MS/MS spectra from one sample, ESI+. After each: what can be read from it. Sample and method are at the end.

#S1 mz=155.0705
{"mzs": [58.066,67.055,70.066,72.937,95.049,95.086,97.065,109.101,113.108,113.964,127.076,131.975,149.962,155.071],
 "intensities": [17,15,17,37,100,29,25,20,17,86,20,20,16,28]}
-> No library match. No formula scored well. Precursor loses CO to 127.076, C2H4O2 to 95.049. Small ions: 127.076 C7H11O2+, 97.065 C6H9O+, 95.086 C7H11+, 95.049 C6H7O+, 67.055 C5H7+. Retention time: 4.3 min.

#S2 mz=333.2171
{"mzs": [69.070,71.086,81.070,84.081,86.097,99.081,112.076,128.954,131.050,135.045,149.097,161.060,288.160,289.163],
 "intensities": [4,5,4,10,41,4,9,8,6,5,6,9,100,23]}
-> Tentative composition C19H29N2O3+. Another ion of the same compound would help confirm this. Retention time: 4.6 min.
Peaks: 288.160 = C17H22NO3+ (loss of C2H7N); 161.060 = C10H9O2+; 149.097 = C10H13O+; 135.045 = C8H7O2+; 131.050 = C9H7O+; 112.076 = C6H10NO+; 86.097 = C5H12N+; 84.081 = C5H10N+; 71.086 = C5H11+

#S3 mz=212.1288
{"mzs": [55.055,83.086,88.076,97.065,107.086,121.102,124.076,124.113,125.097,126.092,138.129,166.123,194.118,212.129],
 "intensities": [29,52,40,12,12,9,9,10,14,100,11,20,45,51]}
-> Ion C11H18NO3+, likely [M+H]+ of C11H17NO3; structure open. Retention time: 3.1 min.
Peaks: 212.129 = precursor; 194.118 = C11H16NO2+ (loss of H2O); 166.123 = C10H16NO+ (loss of CH2O2); 138.129 = C9H16N+ (loss of C2H2O3); 126.092 = C7H12NO+ (loss of C4H6O2); 125.097 = C8H13O+ (loss of C3H5NO2); 124.113 = C8H14N+ (loss of C3H4O3); 124.076 = C7H10NO+ (loss of C4H8O2); 121.102 = C9H13+ (loss of C2H5NO3); 107.086 = C8H11+; 97.065 = C6H9O+; 88.076 = C4H10NO+; 83.086 = C6H11+; 55.055 = C4H7+

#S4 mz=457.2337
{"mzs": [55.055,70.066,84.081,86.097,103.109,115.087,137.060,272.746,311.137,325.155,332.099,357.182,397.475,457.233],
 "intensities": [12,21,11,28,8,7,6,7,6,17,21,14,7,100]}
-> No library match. No formula scored well. Small ions: 137.060 C8H9O2+, 115.087 C5H11N2O+, 86.097 C5H12N+, 84.081 C5H10N+, 70.066 C4H8N+. Commonly read as 86.097 (leucine or isoleucine immonium), 84.081 (lysine or pipecolate immonium), 70.066 (proline immonium), though other structures fit. Retention time: 3.0 min.

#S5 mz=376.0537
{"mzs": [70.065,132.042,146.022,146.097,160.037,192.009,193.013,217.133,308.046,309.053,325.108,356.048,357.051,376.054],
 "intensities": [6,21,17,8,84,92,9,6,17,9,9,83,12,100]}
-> Likely 4'-O-Demethyl pantoprazole sulfide, COc1c(CSc2nc3ccc(OC(F)F)cc3[nH]2)[nH]ccc1=O (C15H13F2N3O3S, [M+Na]+). Retention time: 3.2 min.
Peaks: 376.054 = precursor; 356.048 = C15H12FN3NaO3S+ (loss of HF); 308.046 = C14H11N3NaO2S+ (loss of CH2F2O); 160.037 = C7H7NNaO2+; 146.097 = C10H12N+; 70.065 = C4H8N+
Chance of each structure for C15H13F2N3O3S [M+Na]+: 4'-O-Demethyl pantoprazole sulfide, COc1c(CSc2nc3ccc(OC(F)F)cc3[nH]2)[nH]ccc1=O: 0.75; COc1c[nH]c(CSc2nc3ccc(OC(F)F)cc3[nH]2)cc1=O (in silico): 0.03; something else: 0.22

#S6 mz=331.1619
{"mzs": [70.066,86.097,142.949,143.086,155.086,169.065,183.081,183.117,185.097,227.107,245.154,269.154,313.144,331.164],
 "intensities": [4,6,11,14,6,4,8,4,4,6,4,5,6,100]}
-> Ion C16H24N2NaO4+, likely [M+Na]+ of C16H24N2O4; structure open. This scan alone may not settle the call. Retention time: 3.0 min.
Peaks: 331.164 = precursor; 245.154 = C16H21O2+ (loss of H3N2NaO2); 227.107 = C15H15O2+; 185.097 = C13H13O+; 183.117 = C14H15+; 183.081 = C13H11O+; 169.065 = C12H9O+; 155.086 = C12H11+; 143.086 = C11H11+; 86.097 = C5H12N+; 70.066 = C4H8N+

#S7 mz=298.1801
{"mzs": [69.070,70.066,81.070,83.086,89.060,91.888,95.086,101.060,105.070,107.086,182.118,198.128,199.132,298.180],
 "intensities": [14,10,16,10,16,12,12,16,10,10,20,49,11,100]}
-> Ion C19H24NO2+, likely [M+H]+ of C19H23NO2; structure open. Retention time: 3.2 min.
Peaks: 298.180 = precursor; 198.128 = C14H16N+; 182.118 = C10H16NO2+; 107.086 = C8H11+; 105.070 = C8H9+; 101.060 = C5H9O2+; 95.086 = C7H11+; 83.086 = C6H11+; 81.070 = C6H9+; 70.066 = C4H8N+; 69.070 = C5H9+

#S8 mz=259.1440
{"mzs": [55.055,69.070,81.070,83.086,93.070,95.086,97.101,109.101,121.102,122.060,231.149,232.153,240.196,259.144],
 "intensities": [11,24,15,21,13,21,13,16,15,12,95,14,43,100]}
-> Tentative composition C15H19N2O2+. Retention time: 4.1 min.
Peaks: 259.144 = precursor; 231.149 = C14H19N2O+ (loss of CO); 122.060 = C7H8NO+; 121.102 = C9H13+; 109.101 = C8H13+; 97.101 = C7H13+; 95.086 = C7H11+; 93.070 = C7H9+; 83.086 = C6H11+; 81.070 = C6H9+; 69.070 = C5H9+; 55.055 = C4H7+

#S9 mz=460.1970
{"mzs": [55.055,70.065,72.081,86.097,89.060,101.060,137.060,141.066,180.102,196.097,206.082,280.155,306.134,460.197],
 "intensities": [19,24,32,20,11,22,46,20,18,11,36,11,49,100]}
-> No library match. No formula scored well. Small ions: 141.066 C6H9N2O2+, 137.060 C8H9O2+, 101.060 C5H9O2+, 89.060 C4H9O2+, 86.097 C5H12N+, 72.081 C4H10N+, 70.065 C4H8N+, 55.055 C4H7+. Commonly read as 89.060 (polyethylene glycol unit), 86.097 (leucine or isoleucine immonium), 70.065 (proline immonium), though other structures fit. Retention time: 2.8 min.

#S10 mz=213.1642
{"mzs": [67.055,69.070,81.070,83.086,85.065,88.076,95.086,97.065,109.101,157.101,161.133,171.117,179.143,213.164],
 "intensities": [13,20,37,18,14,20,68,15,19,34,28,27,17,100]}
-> Tentative composition C16H21+. Retention time: 3.9 min.
Peaks: 213.164 = precursor; 171.117 = C13H15+ (loss of C3H6); 161.133 = C12H17+ (loss of C4H4); 157.101 = C12H13+ (loss of C4H8); 109.101 = C8H13+; 95.086 = C7H11+; 83.086 = C6H11+; 81.070 = C6H9+; 69.070 = C5H9+; 67.055 = C5H7+

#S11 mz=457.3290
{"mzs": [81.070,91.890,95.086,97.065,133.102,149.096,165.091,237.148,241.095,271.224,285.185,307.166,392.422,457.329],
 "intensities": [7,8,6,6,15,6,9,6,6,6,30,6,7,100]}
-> The ion is C27H46NaO4+. Another ion of the same compound would help confirm this. Retention time: 4.5 min.

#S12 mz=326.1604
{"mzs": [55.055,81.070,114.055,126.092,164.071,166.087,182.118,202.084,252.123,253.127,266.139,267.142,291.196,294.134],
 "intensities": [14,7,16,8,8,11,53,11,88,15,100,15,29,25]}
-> Ion C16H24NO6+, likely [M+H]+ of C16H23NO6; structure open. Retention time: 3.3 min.
Peaks: 294.134 = C15H20NO5+ (loss of CH4O); 266.139 = C14H20NO4+ (loss of C2H4O2); 252.123 = C13H18NO4+ (loss of C3H6O2); 182.118 = C10H16NO2+; 166.087 = C9H12NO2+; 164.071 = C9H10NO2+; 126.092 = C7H12NO+; 114.055 = C5H8NO2+; 81.070 = C6H9+; 55.055 = C4H7+

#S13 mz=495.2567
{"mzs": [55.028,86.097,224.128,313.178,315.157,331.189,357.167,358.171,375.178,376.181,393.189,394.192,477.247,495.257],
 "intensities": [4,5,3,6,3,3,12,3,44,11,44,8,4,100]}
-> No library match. No formula scored well. Small ions: 86.097 C5H12N+. Retention time: 2.8 min.

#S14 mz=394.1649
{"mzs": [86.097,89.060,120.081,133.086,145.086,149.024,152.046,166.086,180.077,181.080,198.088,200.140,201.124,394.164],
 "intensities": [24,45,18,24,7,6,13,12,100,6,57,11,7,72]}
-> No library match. No formula scored well. Small ions: 152.046 C6H6N3O2+, 145.086 C7H13O3+, 133.086 C6H13O3+, 120.081 C8H10N+, 89.060 C4H9O2+, 86.097 C5H12N+. Commonly read as 133.086 (polyethylene glycol unit), 120.081 (phenylalanine immonium), 89.060 (polyethylene glycol unit), though other structures fit. Retention time: 2.8 min.

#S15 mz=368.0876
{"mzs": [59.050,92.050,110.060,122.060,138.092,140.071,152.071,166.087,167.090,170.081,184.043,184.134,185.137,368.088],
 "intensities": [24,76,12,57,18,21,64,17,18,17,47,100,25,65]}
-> The ion is C16H16F2N3O3S+. Retention time: 3.4 min.
Peaks: 368.088 = precursor; 166.087 = C9H12NO2+; 152.071 = C8H10NO2+; 122.060 = C7H8NO+; 110.060 = C6H8NO+; 92.050 = C6H6N+; 59.050 = C3H7O+

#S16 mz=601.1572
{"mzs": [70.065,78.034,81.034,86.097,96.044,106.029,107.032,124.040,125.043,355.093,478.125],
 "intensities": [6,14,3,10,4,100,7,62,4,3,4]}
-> [M+H]+ of C30H24N4O10; a weak lead is Nicofuranose, O=C(OCC1OC(O)(COC(=O)c2cccnc2)C(OC(=O)c2cccnc2)C1OC(=O)c1cccnc1)c1cccnc1 or something close to it. Retention time: 2.9 min.
Peaks: 124.040 = C6H6NO2+; 106.029 = C6H4NO+; 96.044 = C5H6NO+; 86.097 = C5H12N+; 78.034 = C5H4N+; 70.065 = C4H8N+
Chance of each structure for C30H24N4O10 [M+H]+: Nicofuranose, O=C(OCC1OC(O)(COC(=O)c2cccnc2)C(OC(=O)c2cccnc2)C1OC(=O)c1cccnc1)c1cccnc1: 0.30; O=C(OCC(=O)C(OC(=O)c1cccnc1)C(OC(=O)c1cccnc1)C(O)COC(=O)c1cccnc1)c1cccnc1: 0.04; O=C(OCC1OC(OC(=O)c2cccnc2)C(O)C(OC(=O)c2cccnc2)C1OC(=O)c1cccnc1)c1cccnc1 (in silico): 0.03; O=C(OCC1OC(OC(=O)c2cccnc2)C(OC(=O)c2cccnc2)C(OC(=O)c2cccnc2)C1O)c1cccnc1 (in silico): 0.03; something else: 0.60

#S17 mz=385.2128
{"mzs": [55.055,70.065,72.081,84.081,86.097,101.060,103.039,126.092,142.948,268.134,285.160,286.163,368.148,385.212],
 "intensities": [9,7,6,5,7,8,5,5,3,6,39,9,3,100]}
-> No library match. Formula candidates: C22H29N2O4+, score 0.22. Small ions: 126.092 C7H12NO+, 103.039 C4H7O3+, 101.060 C5H9O2+, 86.097 C5H12N+, 84.081 C5H10N+, 72.081 C4H10N+, 70.065 C4H8N+, 55.055 C4H7+. Commonly read as 86.097 (leucine or isoleucine immonium), 70.065 (proline immonium), though other structures fit. Retention time: 2.7 min.

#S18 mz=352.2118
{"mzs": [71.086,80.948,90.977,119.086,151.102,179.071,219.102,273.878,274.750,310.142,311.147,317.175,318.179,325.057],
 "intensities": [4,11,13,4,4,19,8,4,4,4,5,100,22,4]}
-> Tentative composition C19H30NO5+. Another ion of the same compound would help confirm this. Retention time: 4.6 min.
Peaks: 317.175 = C19H25O4+ (loss of H2O + NH3); 219.102 = C13H15O3+; 179.071 = C10H11O3+; 119.086 = C9H11+

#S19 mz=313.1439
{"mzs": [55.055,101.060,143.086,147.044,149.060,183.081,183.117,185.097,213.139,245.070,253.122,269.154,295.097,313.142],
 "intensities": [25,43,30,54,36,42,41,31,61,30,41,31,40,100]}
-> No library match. No formula scored well. Precursor loses CO2 to 269.154, C2H4O2 to 253.122. Small ions: 143.086 C11H11+, 101.060 C5H9O2+, 55.055 C4H7+. Retention time: 3.0 min.

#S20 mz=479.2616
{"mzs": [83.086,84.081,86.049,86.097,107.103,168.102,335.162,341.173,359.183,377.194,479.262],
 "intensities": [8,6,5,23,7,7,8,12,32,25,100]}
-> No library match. No formula scored well. Small ions: 168.102 C9H14NO2+, 86.097 C5H12N+, 84.081 C5H10N+, 83.086 C6H11+. Commonly read as 86.097 (leucine or isoleucine immonium), 84.081 (lysine or pipecolate immonium), though other structures fit. Retention time: 3.2 min.

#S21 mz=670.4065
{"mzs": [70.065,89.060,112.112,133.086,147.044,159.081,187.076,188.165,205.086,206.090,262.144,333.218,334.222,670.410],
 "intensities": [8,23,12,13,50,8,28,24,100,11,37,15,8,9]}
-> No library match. Formula candidates: C37H56N3O8+, score 0.34. Small ions: 133.086 C6H13O3+, 112.112 C7H14N+, 89.060 C4H9O2+, 70.065 C4H8N+. Commonly read as 89.060 (polyethylene glycol unit), though other structures fit. Retention time: 3.2 min.

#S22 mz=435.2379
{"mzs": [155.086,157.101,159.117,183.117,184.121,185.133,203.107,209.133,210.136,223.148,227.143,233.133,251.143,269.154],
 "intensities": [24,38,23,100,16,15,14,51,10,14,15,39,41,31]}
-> Ion C24H35O7+, likely [M+H]+ of C24H34O7; structure open. Retention time: 3.8 min.
Peaks: 269.154 = C18H21O2+; 233.133 = C18H17+; 227.143 = C16H19O+; 223.148 = C17H19+; 209.133 = C16H17+; 203.107 = C13H15O2+; 185.133 = C14H17+; 183.117 = C14H15+; 159.117 = C12H15+; 157.101 = C12H13+; 155.086 = C12H11+
Chance of each structure: CCC(C)C(=O)OC1CC(C(=O)O)C=C2C=CC(C)C(CCC(O)CC(O)CC(=O)O)C21 as [M+H-H2O]+: 0.13; CCC(C)C(=O)OC1CC(C(=O)O)C=C2C=CC(C)C(CCC3CC(O)CC(=O)O3)C21 as [M+H]+ (in silico): 0.08; something else: 0.79

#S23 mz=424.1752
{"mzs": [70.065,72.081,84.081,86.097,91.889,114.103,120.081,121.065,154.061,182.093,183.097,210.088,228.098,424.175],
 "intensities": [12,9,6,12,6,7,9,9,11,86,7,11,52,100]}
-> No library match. No formula scored well. Small ions: 154.061 C6H8N3O2+, 121.065 C8H9O+, 120.081 C8H10N+, 114.103 C5H12N3+, 86.097 C5H12N+, 84.081 C5H10N+, 72.081 C4H10N+, 70.065 C4H8N+. Retention time: 2.7 min.

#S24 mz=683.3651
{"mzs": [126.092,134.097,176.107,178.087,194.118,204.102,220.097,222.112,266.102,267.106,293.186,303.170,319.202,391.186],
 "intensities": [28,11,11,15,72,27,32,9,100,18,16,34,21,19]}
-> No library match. No formula scored well. Small ions: 134.097 C9H12N+, 126.092 C7H12NO+. Retention time: 3.8 min.

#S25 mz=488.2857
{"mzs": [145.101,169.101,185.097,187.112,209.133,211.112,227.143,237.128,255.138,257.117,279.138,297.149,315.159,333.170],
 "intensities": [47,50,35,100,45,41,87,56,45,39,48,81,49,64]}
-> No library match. No formula scored well. Small ions: 169.101 C13H13+, 145.101 C11H13+. Retention time: 2.9 min.

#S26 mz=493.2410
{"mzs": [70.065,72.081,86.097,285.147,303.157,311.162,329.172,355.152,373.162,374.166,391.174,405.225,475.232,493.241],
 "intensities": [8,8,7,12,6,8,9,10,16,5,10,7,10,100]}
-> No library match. No formula scored well. Precursor loses H2O to 475.232. Small ions: 86.097 C5H12N+, 72.081 C4H10N+, 70.065 C4H8N+. Commonly read as 86.097 (leucine or isoleucine immonium), 70.065 (proline immonium), though other structures fit. Retention time: 2.9 min.

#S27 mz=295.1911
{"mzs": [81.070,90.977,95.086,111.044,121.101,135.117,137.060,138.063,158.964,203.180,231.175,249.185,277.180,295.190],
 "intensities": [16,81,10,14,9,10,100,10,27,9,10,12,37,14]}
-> [M+H]+ of C17H26O4; a weak lead is 6-Gingerol, CCCCCC(O)CC(=O)CCc1ccc(O)c(OC)c1 or something close to it. Retention time: 4.4 min.
Peaks: 295.190 = precursor; 277.180 = C17H25O3+ (loss of H2O); 249.185 = C16H25O2+ (loss of CH2O2); 231.175 = C16H23O+ (loss of CH2O2 + H2O); 203.180 = C15H23+ (loss of C2H4O4); 137.060 = C8H9O2+; 135.117 = C10H15+; 121.101 = C9H13+; 111.044 = C6H7O2+; 95.086 = C7H11+; 81.070 = C6H9+
Chance of each structure for C17H26O4 [M+H]+: 6-Gingerol, CCCCCC(O)CC(=O)CCc1ccc(O)c(OC)c1: 0.18; Nordihydrocapsiate, COc1cc(COC(=O)CCCCCC(C)C)ccc1O: 0.04; something else: 0.78

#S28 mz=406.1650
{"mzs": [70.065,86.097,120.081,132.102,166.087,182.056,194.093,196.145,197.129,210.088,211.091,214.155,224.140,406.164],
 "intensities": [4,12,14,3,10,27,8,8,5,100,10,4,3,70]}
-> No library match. No formula scored well. Small ions: 166.087 C9H12NO2+, 120.081 C8H10N+, 86.097 C5H12N+. Retention time: 2.7 min.

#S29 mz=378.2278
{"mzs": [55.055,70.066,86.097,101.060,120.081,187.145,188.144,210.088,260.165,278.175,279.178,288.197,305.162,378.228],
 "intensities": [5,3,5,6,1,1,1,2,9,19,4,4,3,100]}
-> Ion C21H32NO5+, likely [M+H]+ of C21H31NO5; structure open. Retention time: 2.7 min.
Peaks: 378.228 = precursor; 305.162 = C17H23NO4+•; 288.197 = C18H26NO2+ (loss of C3H6O3); 278.175 = C16H24NO3+; 260.165 = C16H22NO2+; 210.088 = C11H14O4+•; 188.144 = C13H18N+; 120.081 = C8H10N+; 101.060 = C5H9O2+; 86.097 = C5H12N+; 70.066 = C4H8N+; 55.055 = C4H7+
